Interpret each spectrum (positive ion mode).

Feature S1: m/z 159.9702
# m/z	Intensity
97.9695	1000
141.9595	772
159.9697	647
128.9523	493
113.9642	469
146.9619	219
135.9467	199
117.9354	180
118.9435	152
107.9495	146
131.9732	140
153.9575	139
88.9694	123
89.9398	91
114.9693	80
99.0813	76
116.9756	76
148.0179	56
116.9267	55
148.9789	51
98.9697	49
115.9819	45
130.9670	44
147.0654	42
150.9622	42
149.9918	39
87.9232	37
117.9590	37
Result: Reads as inorganic or metal-containing ion. tR 14.7 min.

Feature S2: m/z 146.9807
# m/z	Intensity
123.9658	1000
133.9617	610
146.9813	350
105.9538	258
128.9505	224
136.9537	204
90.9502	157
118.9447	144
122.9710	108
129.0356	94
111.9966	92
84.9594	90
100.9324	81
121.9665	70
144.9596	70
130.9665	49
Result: Reads as inorganic or metal-containing ion. tR 14.7 min.

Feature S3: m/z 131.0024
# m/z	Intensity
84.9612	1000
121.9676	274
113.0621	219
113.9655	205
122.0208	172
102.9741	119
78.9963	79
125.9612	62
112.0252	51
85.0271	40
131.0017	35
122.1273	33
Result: Reads as inorganic or metal-containing ion. tR 14.7 min.

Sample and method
Organism: Mus musculus
MS platform: maXis 4G
Study design: Plasma from portal vein and peripheral blood of germ-free and specific-pathogen-free mice was profiled to see how the gut microbiota shapes circulating metabolites such as bile acids. Each sample was run undiluted and at 10x dilution.
Extract: methanol
Dose: 10x dilution
Setting: specific-pathogen-free
Material: portal vein blood plasma
Data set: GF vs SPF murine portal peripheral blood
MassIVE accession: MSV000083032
